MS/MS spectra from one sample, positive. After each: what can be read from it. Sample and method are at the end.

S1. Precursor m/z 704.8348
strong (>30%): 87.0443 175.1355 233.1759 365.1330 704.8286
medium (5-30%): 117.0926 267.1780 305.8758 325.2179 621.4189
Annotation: Low-mass fragments fit 87.0443 C4H7O2+. Elutes at 631 s.

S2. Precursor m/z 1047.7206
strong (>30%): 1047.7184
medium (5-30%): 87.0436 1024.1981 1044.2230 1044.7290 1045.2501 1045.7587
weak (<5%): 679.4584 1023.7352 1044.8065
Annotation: Low-mass fragments fit 87.0436 C4H7O2+. Elutes at 632 s.

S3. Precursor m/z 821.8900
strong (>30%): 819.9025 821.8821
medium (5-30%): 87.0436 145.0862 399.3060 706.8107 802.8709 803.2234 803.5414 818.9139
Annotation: Low-mass fragments fit 145.0862 C7H13O3+, 87.0436 C4H7O2+. Elutes at 632 s.

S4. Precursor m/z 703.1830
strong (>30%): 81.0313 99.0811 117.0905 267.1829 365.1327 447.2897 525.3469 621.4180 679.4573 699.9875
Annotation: Low-mass fragments fit 99.0811 C6H11O+. Elutes at 636 s.

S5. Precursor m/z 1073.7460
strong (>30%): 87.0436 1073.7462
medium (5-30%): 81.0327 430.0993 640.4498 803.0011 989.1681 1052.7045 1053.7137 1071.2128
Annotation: Low-mass fragments fit 87.0436 C4H7O2+. Elutes at 640 s.

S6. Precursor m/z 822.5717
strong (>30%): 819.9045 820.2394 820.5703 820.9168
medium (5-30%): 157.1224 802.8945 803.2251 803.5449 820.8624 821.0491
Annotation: Low-mass fragments fit 157.1224 C9H17O2+. Elutes at 641 s.

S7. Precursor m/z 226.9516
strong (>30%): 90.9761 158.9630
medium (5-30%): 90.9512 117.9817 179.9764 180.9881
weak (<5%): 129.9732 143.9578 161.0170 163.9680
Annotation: Reads as inorganic or metal-containing ion. (p = 0.80). Elutes at 643 s.

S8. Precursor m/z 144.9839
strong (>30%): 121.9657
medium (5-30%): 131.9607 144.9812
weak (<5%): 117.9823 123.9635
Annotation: Reads as inorganic or metal-containing ion. (p = 0.80). Elutes at 643 s.

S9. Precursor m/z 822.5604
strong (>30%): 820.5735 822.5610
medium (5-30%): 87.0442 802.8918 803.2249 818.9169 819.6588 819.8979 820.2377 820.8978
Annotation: Low-mass fragments fit 87.0442 C4H7O2+. Elutes at 644 s.

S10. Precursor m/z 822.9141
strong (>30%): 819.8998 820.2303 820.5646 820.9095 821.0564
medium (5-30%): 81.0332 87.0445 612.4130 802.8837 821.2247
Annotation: Low-mass fragments fit 87.0445 C4H7O2+. Elutes at 646 s.

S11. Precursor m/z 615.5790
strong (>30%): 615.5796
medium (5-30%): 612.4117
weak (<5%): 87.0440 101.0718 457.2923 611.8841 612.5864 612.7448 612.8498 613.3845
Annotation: Best ion formula, uncertain: C38H76N2NaO2+. This ion alone may not settle the call. Elutes at 648 s.

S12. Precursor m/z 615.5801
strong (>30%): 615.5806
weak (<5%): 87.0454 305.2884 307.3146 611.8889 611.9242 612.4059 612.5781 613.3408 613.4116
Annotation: Best ion formula, uncertain: C38H76N2NaO2+. This ion alone may not settle the call. Elutes at 649 s.

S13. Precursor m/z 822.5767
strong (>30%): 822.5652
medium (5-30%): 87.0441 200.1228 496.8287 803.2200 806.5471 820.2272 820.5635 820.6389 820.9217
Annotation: Low-mass fragments fit 87.0441 C4H7O2+. Elutes at 649 s.

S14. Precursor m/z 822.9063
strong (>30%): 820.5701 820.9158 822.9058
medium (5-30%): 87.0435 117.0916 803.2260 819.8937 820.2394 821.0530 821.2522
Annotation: Low-mass fragments fit 117.0916 C6H13O2+, 87.0435 C4H7O2+. Elutes at 650 s.

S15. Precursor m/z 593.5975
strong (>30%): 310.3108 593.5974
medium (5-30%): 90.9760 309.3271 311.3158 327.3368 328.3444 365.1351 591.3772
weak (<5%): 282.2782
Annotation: [M+H]+ of C38H76N2O2; a weak lead is CCCCCCCCCCCCCCCCCC(=O)NCCNC(=O)CCCCCCCCCCCCCCCCC or something close to it. This scan alone may not settle the call. (p = 0.66). Elutes at 651 s.
Ranked candidates for C38H76N2O2 [M+H]+: CCCCCCCCCCCCCCCCCC(=O)NCCNC(=O)CCCCCCCCCCCCCCCCC (0.66) | CC(C)CCCCCCCCCCCCCCC(=O)NCCNC(=O)CCCCCCCCCCCCCCC(C)C (0.06) | something else (0.28)

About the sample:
Source: Homo sapiens
MS platform: maXis
Material: feces
Study: Danone fermentation study
Tags: fecal, fermentation, fermented foods
Repository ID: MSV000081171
